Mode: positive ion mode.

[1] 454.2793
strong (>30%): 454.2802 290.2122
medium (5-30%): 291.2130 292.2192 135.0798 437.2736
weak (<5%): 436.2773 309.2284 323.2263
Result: Likely formula C24H39NO7 ([M+H]+, ion C24H40NO7+). Estimated probability 0.84. It comes off at 4.5 min.
Assigned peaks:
- 454.2802 precursor
- 309.2284 C15H33O6+
- 290.2122 C18H28NO2+
- 135.0798 C9H11O+

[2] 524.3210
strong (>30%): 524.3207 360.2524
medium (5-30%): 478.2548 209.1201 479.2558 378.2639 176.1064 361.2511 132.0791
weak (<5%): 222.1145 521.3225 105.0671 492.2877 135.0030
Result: Likely formula C28H45NO8 ([M+H]+, ion C28H46NO8+). This scan alone may not settle the call. Estimated probability 0.82. It comes off at 4.9 min.
Assigned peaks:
- 524.3207 precursor
- 378.2639 C22H36NO4+
- 209.1201 C15H15N+•
- 176.1064 C11H14NO+

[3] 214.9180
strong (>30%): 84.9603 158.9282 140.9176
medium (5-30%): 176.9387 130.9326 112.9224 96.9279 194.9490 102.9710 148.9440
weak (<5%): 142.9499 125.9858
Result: Likely inorganic or metal-containing ion. Estimated probability 0.80. It comes off at 0.2 min.

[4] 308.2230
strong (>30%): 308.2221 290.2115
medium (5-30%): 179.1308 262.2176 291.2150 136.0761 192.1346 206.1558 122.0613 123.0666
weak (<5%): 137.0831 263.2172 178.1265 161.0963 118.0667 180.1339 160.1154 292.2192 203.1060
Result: Likely formula C18H29NO3 ([M+H]+, ion C18H30NO3+). This scan alone may not settle the call. Estimated probability 0.81. It comes off at 4.7 min.
Assigned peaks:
- 308.2221 precursor
- 290.2115 C18H28NO2+
- 262.2176 C17H28NO+
- 179.1308 C11H17NO+•
- 136.0761 C8H10NO+
Candidates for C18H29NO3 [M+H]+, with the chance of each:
- 1-hydroxy-12-(5-hydroxy-6-methylpyridin-2-yl)dodecan-6-one, Cc1nc(CCCCCCC(=O)CCCCCO)ccc1O, p=5%
- 12-(4-hydroxyanilino)dodecanoic acid, O=C(O)CCCCCCCCCCCNc1ccc(O)cc1, p=3%
- O=C(O)CC1(CN2CC3(CCCCC3)CC2=O)CCCCC1, p=3%
- other, p=89%

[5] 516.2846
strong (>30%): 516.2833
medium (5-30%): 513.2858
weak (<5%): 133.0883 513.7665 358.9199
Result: Best ion formula, uncertain: C22H46NO10S+. This scan alone may not settle the call. It comes off at 4.4 min.

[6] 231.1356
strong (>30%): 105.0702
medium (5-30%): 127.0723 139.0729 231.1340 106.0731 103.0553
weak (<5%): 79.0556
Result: Likely formula C11H14N6 ([M+H]+, ion C11H15N6+). Class: Benzene and substituted derivatives. Estimated probability 0.79. It comes off at 3.6 min.
Candidates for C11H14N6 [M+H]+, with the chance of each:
- 2-N-[(2-methylphenyl)methyl]-1,3,5-triazine-2,4,6-triamine, Cc1ccccc1CNc1nc(N)nc(N)n1, p=50%
- 2-N-[(4-methylphenyl)methyl]-1,3,5-triazine-2,4,6-triamine, Cc1ccc(CNc2nc(N)nc(N)n2)cc1, p=4%
- other, p=46%

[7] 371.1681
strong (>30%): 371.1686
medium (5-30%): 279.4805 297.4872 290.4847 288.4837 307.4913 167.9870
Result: Best ion formula, uncertain: C16H28NaO8+. Another ion of the same compound would help confirm this. It comes off at 4.5 min.

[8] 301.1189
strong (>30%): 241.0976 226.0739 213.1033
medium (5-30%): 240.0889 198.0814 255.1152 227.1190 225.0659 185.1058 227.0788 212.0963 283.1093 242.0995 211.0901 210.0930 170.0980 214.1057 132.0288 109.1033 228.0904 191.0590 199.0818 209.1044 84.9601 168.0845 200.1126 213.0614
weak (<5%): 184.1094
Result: Likely formula C16H16N2O4 ([M+H]+, ion C16H17N2O4+). Estimated probability 0.76. It comes off at 4.3 min.
Assigned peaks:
- 283.1093 C16H15N2O3+
- 241.0976 C14H13N2O2+
- 240.0889 C14H12N2O2+•
- 227.1190 C14H15N2O+
- 226.0739 C13H10N2O2+•
- 225.0659 C13H9N2O2+
- 213.1033 C13H13N2O+
- 132.0288 C4H6NO4+

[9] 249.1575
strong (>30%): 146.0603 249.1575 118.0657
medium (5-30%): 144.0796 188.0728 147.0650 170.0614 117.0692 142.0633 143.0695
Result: The ion is C12H22N2NaO2+. Another ion of the same compound would help confirm this. It comes off at 1.4 min.

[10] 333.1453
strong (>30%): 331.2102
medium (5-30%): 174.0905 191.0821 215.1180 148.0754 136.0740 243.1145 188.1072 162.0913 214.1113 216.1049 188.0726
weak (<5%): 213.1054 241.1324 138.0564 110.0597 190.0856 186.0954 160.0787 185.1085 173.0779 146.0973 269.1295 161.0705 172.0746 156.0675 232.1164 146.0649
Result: Reads as calcium adduct ion (CaC11H25N4O5+). Estimated probability 0.53. It comes off at 4.3 min.

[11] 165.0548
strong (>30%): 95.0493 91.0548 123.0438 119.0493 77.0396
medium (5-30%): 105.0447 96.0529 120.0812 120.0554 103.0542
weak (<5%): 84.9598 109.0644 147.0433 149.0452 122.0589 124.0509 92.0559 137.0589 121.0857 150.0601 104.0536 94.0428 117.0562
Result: The ion is C9H9O3+. This scan alone may not settle the call. Estimated probability 0.98. It comes off at 0.3 min.
Assigned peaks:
- 123.0438 C7H7O2+
- 119.0493 C8H7O+
- 109.0644 C7H9O+
- 103.0542 C8H7+
- 95.0493 C6H7O+
- 91.0548 C7H7+
- 77.0396 C6H5+

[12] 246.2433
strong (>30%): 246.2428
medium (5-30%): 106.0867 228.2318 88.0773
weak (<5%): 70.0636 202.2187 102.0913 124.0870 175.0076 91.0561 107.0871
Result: The ion is C14H32NO2+. This scan alone may not settle the call. Estimated probability 0.98. It comes off at 5.1 min.
Assigned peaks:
- 246.2428 precursor
- 228.2318 C14H30NO+

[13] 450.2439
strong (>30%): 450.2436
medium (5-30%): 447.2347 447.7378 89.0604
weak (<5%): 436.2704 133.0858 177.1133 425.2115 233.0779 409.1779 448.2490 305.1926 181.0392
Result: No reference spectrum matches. No confident formula. Fragments with one fitting formula: 133.0858 C6H13O3+, 89.0604 C4H9O2+. It comes off at 4.3 min.

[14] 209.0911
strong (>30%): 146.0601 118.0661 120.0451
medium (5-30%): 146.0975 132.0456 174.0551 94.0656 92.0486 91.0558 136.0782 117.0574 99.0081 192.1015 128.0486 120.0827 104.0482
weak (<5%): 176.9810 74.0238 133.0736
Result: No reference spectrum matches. No confident formula. Neutral losses: H2O + NH3 to 174.0551. Fragments with one fitting formula: 99.0081 C4H3O3+, 94.0656 C6H8N+. It comes off at 0.5 min.

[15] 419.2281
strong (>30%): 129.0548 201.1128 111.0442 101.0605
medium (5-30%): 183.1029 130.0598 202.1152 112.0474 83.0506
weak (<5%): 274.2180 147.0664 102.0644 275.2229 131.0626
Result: [M+H]+ of C20H34O9; best candidate, uncertain: (AA-BD)2 linear, O=C(O)CCCCC(=O)OCCCCOC(=O)CCCCC(=O)OCCCCO. Class: Hydroxy acids and derivatives. Estimated probability 0.60. It comes off at 5.1 min.
Assigned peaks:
- 201.1128 C10H17O4+
- 183.1029 C10H15O3+
- 147.0664 C6H11O4+
- 129.0548 C6H9O3+
- 111.0442 C6H7O2+
- 101.0605 C5H9O2+
Candidates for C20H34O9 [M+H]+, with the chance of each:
- (AA-BD)2 linear, O=C(O)CCCCC(=O)OCCCCOC(=O)CCCCC(=O)OCCCCO, p=60%
- other, p=40%

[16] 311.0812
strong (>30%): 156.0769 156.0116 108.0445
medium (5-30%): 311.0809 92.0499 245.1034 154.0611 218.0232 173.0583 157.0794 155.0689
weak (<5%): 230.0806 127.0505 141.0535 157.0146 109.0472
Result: [M+H]+ of C12H14N4O4S, probably Sulfadimethoxine, COc1cc(NS(=O)(=O)c2ccc(N)cc2)nc(OC)n1. Class: Benzene and substituted derivatives. Estimated probability 0.79. It comes off at 4.4 min.
Assigned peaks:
- 311.0809 precursor
- 245.1034 C12H13N4O2+
- 218.0232 C6H8N3O4S+ (*S(=O)(=O)Nc1cc(OC)nc(OC)n1)
- 156.0769 C6H10N3O2+ (*Nc1cc(OC)nc(OC)n1)
- 156.0116 C6H6NO2S+ (*S(=O)(=O)c1ccc(N)cc1)
- 154.0611 C6H8N3O2+ (*Nc1cc(OC)nc(OC)n1)
- 108.0445 C6H6NO+
- 92.0499 C6H6N+ (*c1ccc(N)cc1)
Candidates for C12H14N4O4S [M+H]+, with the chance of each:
- Sulfadimethoxine, COc1cc(NS(=O)(=O)c2ccc(N)cc2)nc(OC)n1, p=79%
- sulphamoprine, COc1cc(OC)nc(NS(=O)(=O)c2ccc(N)cc2)n1, p=9%
- Sulfadoxine, COc1ncnc(NS(=O)(=O)c2ccc(N)cc2)c1OC, p=5%
- other, p=7%

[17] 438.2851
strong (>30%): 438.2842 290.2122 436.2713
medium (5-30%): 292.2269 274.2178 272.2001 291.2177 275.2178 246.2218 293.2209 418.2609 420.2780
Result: Best ion formula, uncertain: C24H40NO6+. This scan alone may not settle the call. Estimated probability 0.67. It comes off at 4.8 min.
Assigned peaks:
- 438.2842 precursor
- 292.2269 C18H30NO2+
- 290.2122 C18H28NO2+
- 274.2178 C18H28NO+
- 246.2218 C17H28N+

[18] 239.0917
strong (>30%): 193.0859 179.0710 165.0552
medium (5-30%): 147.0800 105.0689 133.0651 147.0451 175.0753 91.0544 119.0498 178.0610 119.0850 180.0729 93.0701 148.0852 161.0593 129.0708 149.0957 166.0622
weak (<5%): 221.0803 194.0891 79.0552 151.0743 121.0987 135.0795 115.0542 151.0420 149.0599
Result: Likely formula C12H14O5 ([M+H]+, ion C12H15O5+). Estimated probability 0.78. It comes off at 3.8 min.
Assigned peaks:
- 221.0803 C12H13O4+
- 193.0859 C11H13O3+
- 179.0710 C10H11O3+
- 175.0753 C11H11O2+
- 165.0552 C9H9O3+
- 161.0593 C10H9O2+
- 149.0957 C10H13O+
- 147.0800 C10H11O+
- 147.0451 C9H7O2+
- 133.0651 C9H9O+
- 129.0708 C10H9+
- 119.0850 C9H11+
- 119.0498 C8H7O+
- 93.0701 C7H9+
- 91.0544 C7H7+
- 79.0552 C6H7+
Candidates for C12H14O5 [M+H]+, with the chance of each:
- 3-carboxy-4-methyl-5-propylene-2-furanpropanoic acid, CC=Cc1oc(CCC(=O)O)c(C(=O)O)c1C, p=35%
- 3,4-dimethyl-5-carboxyethyl-2-furanacrylic acid, Cc1c(C=CC(=O)O)oc(CCC(=O)O)c1C, p=5%
- other, p=60%

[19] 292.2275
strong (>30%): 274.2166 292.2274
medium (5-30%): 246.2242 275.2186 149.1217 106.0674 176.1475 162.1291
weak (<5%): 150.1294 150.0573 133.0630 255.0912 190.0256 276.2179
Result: Likely formula C18H29NO2 ([M+H]+, ion C18H30NO2+). This scan alone may not settle the call. Estimated probability 0.89. It comes off at 4.9 min.
Assigned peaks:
- 292.2274 precursor
- 274.2166 C18H28NO+

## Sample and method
Source: Homo sapiens
Acquired on: maXis
Preparation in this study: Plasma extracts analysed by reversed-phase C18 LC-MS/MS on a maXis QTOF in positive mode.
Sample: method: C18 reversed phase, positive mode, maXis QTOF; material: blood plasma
Title: ONR - Human-Plasma - QTOF
